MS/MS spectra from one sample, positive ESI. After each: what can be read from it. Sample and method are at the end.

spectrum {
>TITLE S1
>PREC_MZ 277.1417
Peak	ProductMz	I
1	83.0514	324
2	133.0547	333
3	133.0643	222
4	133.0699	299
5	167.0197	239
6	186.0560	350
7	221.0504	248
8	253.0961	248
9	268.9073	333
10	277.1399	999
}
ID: Tentative composition C14H22NaO4+. This ion alone may not settle the call. Much of the strong signal is not assigned to this ion. Retention 295 s.

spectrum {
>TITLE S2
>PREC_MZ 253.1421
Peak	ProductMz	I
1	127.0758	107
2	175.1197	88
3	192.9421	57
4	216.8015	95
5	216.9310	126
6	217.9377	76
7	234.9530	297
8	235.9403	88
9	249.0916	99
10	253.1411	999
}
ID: Tentative composition C12H22NaO4+. This scan alone may not settle the call. Retention 178 s.

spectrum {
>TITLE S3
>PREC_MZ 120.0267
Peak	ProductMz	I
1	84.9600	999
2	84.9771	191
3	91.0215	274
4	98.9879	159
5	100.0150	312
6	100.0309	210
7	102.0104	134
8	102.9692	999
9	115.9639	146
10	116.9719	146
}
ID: Likely inorganic or metal-containing ion. Retention 601 s.

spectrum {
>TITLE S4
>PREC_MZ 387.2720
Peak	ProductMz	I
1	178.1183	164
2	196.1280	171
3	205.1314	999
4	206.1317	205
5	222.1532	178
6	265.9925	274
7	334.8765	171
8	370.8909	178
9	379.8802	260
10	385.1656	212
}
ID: The ion is C20H36N4NaO2+. This scan alone may not settle the call. Retention 195 s.

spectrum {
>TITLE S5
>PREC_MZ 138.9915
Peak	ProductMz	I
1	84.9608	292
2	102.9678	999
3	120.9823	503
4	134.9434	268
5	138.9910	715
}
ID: Likely calcium adduct ion: CaCH7O5+. Retention 299 s.

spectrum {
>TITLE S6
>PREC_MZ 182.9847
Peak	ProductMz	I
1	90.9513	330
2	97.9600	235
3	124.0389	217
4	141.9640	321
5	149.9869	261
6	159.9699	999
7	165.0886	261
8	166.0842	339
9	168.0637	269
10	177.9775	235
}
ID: Likely inorganic or metal-containing ion. This scan alone may not settle the call. Retention 113 s.

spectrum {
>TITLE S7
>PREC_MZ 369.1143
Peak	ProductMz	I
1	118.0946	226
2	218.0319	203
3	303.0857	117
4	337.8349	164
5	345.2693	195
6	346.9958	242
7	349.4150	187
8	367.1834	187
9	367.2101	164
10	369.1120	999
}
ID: Tentative composition C15H22NaO9+. This ion alone may not settle the call. Retention 132 s.

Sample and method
Mass spectrometer: maXis
Study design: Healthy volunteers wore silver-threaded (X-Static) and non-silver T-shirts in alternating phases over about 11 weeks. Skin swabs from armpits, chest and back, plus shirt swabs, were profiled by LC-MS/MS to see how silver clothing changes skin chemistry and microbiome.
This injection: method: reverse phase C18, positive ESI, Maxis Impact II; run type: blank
Dataset: Lululemon clothes study
